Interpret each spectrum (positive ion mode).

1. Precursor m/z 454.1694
++++ (above 50% of base peak): 139.0385 [C7H7O3+] | +++ (20-50%): 149.0586 [C9H9O2+] 191.0684 275.0909 [C15H15O5+ (C6H13NO5 lost)] | ++ (5-20%): 84.0834 95.0661 107.0502 [C7H7O+] 110.0729 111.0826 120.0832 129.1022 136.0732 140.0411 142.0320 150.0625 162.0190 163.0383 [C9H7O3+] 166.0888 169.0510 169.1331 173.0562 179.1003 184.0721 187.0676 189.0871 195.1300 206.1370 [C9H20NO4+] 213.0915 [C14H13O2+] 223.0668 233.0779 252.9667 257.0798 [C15H13O4+ (C6H15NO6 lost)] 276.0951 325.1051 [C19H17O5+ (C2H11NO5 lost)] 362.1161 448.1883
Which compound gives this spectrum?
Tentatively OCC1OC(Oc2cc(O)c3c(c2)OC(c2ccc(O)cc2)C(O)C3)C(O)C(O)C1O or a related isomer (C21H24O10, [M+NH4]+). Likely class: Flavonoids. RT 4.4 min.
Ranked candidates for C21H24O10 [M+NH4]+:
  OCC1OC(Oc2cc(O)c3c(c2)OC(c2ccc(O)cc2)C(O)C3)C(O)C(O)C1O: 0.45
  epiafzelechin 3-o-beta-d-allopyranoside, OCC1OC(OC2Cc3c(O)cc(O)cc3OC2c2ccc(O)cc2)C(O)C(O)C1O: 0.07
  OCC1OC(Oc2cc(O)c3c(c2)OC(c2cccc(O)c2)C(O)C3)C(O)C(O)C1O (in silico): 0.03
  something else: 0.45

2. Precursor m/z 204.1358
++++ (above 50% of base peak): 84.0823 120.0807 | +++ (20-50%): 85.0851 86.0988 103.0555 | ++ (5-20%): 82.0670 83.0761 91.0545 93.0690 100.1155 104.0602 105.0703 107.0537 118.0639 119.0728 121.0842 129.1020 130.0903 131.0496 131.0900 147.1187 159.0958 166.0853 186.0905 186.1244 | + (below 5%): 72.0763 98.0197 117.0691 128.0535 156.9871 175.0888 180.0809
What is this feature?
Neutral losses: H2O to 186.1244. No confident formula. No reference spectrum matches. RT 4.4 min.

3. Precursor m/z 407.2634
++++ (above 50% of base peak): 129.1025 | +++ (20-50%): 294.1803 [C15H24N3O3+ (C6H11NO lost)] | ++ (5-20%): 84.0821 86.0978 120.0812 [C8H10N+] 130.1044 147.1138 [C6H15N2O2+] 148.0646 159.1105 242.1852 [C12H24N3O2+ (C9H11NO2 lost)] 277.1540 [C15H21N2O3+ (C6H14N2O lost)] | + (below 5%): 131.0823 [C5H11N2O2+] 133.0989 191.1391 [C8H19N2O3+] 225.1583 [C12H21N2O2+ (C9H14N2O2 lost)] 304.1586
Identity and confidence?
Tentatively Lys-Phe-Leu, CC(C)CC(NC(=O)C(Cc1ccccc1)NC(=O)C(N)CCCCN)C(=O)O or a related isomer (C21H34N4O4, [M+H]+). RT 4.4 min.

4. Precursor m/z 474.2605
++++ (above 50% of base peak): 222.1127 [C12H16NO3+ (piece *CCCNC(=O)CCc1ccc(O)c(O)c1)] | +++ (20-50%): 474.2594 [C25H36N3O6+ precursor] | ++ (5-20%): 123.0443 [C7H7O2+ (piece *Cc1ccc(O)c(O)c1)] 165.0549 [C9H9O3+ (piece *C(=O)CCc1ccc(O)c(O)c1)] 223.1156 236.1281 [C13H18NO3+ (piece *CCCCNC(=O)CCc1ccc(O)c(O)c1)] | + (below 5%): 293.1864 [C16H25N2O3+ (C9H11NO3 lost)]
Best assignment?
Likely Di-dihydrocaffeoyl spermidine, O=C(CCc1ccc(O)c(O)c1)NCCCCNCCCNC(=O)CCc1ccc(O)c(O)c1 (C25H35N3O6, [M+H]+). RT 4.5 min.
Ranked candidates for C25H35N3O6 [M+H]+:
  Di-dihydrocaffeoyl spermidine, O=C(CCc1ccc(O)c(O)c1)NCCCCNCCCNC(=O)CCc1ccc(O)c(O)c1: 0.81
  NCCCCN(CCCNC(=O)CCc1ccc(O)c(O)c1)C(=O)CCc1ccc(O)c(O)c1: 0.06
  NCCCNCCCCN(C(=O)CCc1ccc(O)c(O)c1)C(=O)CCc1ccc(O)c(O)c1: 0.03
  NCCCN(CCCCNC(=O)CCc1ccc(O)c(O)c1)C(=O)CCc1ccc(O)c(O)c1: 0.03
  something else: 0.07

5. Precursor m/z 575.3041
++++ (above 50% of base peak): 271.0597 | +++ (20-50%): 129.1022 218.1492 [C9H20N3O3+] 219.1485 [C13H19N2O+] 247.1437 [C14H19N2O2+] | ++ (5-20%): 120.0811 [C8H10N+] 157.1331 [C8H17N2O+] 185.1277 [C9H17N2O2+] 201.1235 [C9H17N2O3+] 242.1848 300.1546 [C13H22N3O5+] 331.2351
Annotation?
Best ion formula, uncertain: C24H43N6O10+. The call may need more than this one scan. RT 4.5 min.

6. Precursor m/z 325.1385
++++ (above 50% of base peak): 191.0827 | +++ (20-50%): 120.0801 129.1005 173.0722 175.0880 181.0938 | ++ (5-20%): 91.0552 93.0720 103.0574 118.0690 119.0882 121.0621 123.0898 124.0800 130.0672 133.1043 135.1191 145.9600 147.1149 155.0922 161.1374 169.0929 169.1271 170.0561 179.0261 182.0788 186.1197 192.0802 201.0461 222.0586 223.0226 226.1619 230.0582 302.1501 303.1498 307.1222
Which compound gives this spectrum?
Best ion formula, uncertain: C15H21N2O6+. The call may need more than this one scan. RT 4.5 min.

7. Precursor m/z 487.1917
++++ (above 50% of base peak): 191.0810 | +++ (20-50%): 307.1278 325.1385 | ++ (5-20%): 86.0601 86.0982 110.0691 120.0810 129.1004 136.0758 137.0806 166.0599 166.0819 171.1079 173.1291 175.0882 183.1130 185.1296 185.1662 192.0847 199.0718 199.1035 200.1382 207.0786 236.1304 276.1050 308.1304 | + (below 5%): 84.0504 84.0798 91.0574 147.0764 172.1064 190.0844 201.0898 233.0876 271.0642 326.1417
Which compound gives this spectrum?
Neutral losses: C6H10O5 to 325.1385, C6H12O6 to 307.1278. Fragments with one fitting formula: 120.0810 C8H10N+, 86.0601 C4H8NO+. No confident formula. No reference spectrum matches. RT 4.5 min.

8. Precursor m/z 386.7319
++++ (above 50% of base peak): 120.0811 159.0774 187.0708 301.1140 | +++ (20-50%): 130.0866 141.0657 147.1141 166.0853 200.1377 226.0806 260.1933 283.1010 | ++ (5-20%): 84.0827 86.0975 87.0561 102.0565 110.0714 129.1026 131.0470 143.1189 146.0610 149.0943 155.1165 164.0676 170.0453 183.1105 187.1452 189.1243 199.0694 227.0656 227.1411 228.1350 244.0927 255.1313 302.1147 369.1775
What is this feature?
Fragments with one fitting formula: 143.1189 C7H15N2O+, 130.0866 C6H12NO2+, 120.0811 C8H10N+, 87.0561 C3H7N2O+. Possible markers: 120.0811 (phenylalanine immonium). No confident formula. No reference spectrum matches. RT 4.5 min.

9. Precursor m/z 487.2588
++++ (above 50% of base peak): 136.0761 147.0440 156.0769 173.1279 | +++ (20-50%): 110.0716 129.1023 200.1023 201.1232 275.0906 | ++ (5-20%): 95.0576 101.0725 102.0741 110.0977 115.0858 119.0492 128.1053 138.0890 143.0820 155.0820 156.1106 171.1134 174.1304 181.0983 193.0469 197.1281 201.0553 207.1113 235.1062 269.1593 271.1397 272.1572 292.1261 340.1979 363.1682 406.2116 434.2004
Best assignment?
Fragments with one fitting formula: 136.0761 C8H10NO+, 115.0858 C5H11N2O+. Possible markers: 136.0761 (tyrosine immonium). No confident formula. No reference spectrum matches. RT 4.5 min.

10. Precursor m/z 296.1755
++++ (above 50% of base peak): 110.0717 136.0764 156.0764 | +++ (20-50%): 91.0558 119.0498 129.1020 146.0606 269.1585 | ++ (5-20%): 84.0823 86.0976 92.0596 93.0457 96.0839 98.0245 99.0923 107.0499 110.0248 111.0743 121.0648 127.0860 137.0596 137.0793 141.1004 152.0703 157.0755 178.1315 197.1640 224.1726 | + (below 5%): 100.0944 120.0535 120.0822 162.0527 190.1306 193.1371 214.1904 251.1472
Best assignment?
Fragments with one fitting formula: 157.0755 C10H9N2+, 136.0764 C8H10NO+, 107.0499 C7H7O+, 99.0923 C5H11N2+. Possible markers: 136.0764 (tyrosine immonium). No confident formula. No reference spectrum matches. RT 4.6 min.

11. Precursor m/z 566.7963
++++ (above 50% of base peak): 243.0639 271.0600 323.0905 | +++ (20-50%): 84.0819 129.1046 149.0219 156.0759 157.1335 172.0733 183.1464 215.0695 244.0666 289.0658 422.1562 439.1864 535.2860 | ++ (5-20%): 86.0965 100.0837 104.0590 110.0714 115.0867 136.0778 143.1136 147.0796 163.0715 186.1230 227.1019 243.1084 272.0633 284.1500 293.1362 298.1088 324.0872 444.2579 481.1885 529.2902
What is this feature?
Fragments with one fitting formula: 115.0867 C5H11N2O+, 86.0965 C5H12N+, 84.0819 C5H10N+. Possible markers: 86.0965 (leucine or isoleucine immonium), 84.0819 (lysine or pipecolate immonium). No confident formula. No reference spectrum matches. RT 4.6 min.

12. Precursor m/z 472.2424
++++ (above 50% of base peak): 222.1122 [C12H16NO3+] | +++ (20-50%): 163.0386 [C9H7O3+] 472.2426 [C25H34N3O6+ precursor] | ++ (5-20%): 123.0442 [C7H7O2+] 145.0281 [C9H5O2+] 165.0539 [C9H9O3+] 223.1145 234.1127 [C13H16NO3+] 239.1358 293.1860 [C16H25N2O3+ (C9H9NO3 lost)] 310.2110 [C16H28N3O3+ (C9H6O3 lost)] | + (below 5%): 147.0443 [C9H7O2+] 164.0411
Best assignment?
Tentatively O=C(C=Cc1ccc(O)c(O)c1)NCCCCNCCCNC(=O)CCc1ccc(O)c(O)c1 (C25H33N3O6, [M+H]+). RT 4.6 min.
Ranked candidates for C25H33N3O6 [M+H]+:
  O=C(C=Cc1ccc(O)c(O)c1)NCCCCNCCCNC(=O)CCc1ccc(O)c(O)c1: 0.60
  something else: 0.40

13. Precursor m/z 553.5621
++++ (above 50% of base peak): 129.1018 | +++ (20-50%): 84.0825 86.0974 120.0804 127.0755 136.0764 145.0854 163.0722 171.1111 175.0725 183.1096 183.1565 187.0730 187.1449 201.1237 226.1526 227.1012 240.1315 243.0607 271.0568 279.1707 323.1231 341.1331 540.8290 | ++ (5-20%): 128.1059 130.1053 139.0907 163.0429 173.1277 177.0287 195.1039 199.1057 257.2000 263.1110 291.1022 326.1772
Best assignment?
Fragments with one fitting formula: 136.0764 C8H10NO+, 120.0804 C8H10N+, 86.0974 C5H12N+. Possible markers: 136.0764 (tyrosine immonium), 120.0804 (phenylalanine immonium), 86.0974 (leucine or isoleucine immonium). No confident formula. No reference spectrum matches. RT 4.6 min.

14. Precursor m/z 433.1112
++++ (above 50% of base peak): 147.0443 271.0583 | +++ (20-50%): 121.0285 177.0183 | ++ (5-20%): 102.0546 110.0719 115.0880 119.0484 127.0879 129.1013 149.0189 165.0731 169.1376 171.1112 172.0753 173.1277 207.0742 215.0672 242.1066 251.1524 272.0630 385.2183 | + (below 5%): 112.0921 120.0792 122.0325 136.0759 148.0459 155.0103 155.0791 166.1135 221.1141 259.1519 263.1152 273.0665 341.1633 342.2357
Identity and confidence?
Neutral losses: C6H10O5 to 271.0583. Fragments with one fitting formula: 102.0546 C4H8NO2+. Tentative formulas, best first: C15H22N4O9P+ (86% of fragment height). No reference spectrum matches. RT 4.6 min.

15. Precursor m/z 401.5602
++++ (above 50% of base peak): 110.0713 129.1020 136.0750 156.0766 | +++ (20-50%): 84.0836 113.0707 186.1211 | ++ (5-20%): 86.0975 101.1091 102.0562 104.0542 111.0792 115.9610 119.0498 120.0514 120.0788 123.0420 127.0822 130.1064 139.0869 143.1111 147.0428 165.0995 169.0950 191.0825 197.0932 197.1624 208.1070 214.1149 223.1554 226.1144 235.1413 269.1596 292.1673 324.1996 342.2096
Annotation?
Fragments with one fitting formula: 139.0869 C7H11N2O+, 113.0707 C5H9N2O+, 86.0975 C5H12N+. No confident formula. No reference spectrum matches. RT 4.6 min.

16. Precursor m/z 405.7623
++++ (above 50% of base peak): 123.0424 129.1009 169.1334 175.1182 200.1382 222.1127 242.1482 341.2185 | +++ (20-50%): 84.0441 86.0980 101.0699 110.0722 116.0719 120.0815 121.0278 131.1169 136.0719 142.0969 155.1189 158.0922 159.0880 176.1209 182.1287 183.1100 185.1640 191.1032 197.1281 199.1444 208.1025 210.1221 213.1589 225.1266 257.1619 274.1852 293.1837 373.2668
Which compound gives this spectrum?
Fragments with one fitting formula: 155.1189 C8H15N2O+, 120.0815 C8H10N+, 101.0699 C4H9N2O+, 84.0441 C4H6NO+. Possible markers: 120.0815 (phenylalanine immonium), 84.0441 (glutamate or glutamine fragment). No confident formula. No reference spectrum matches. RT 4.6 min.

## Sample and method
Source: Solanum tuberosum
Acquired on: maXis Impact
Preparation in this study: Potato samples processed by six cooking methods, extracted, 5 ul injected on C18 reversed-phase UHPLC, Bruker maXis Impact, positive-mode LC-MS/MS.
This injection: flesh color: Red; material: potato tuber; strain: Mountain Rose; treatment: Microwaved; method: C18 reversed-phase, positive polarity, maXis Impact
Project: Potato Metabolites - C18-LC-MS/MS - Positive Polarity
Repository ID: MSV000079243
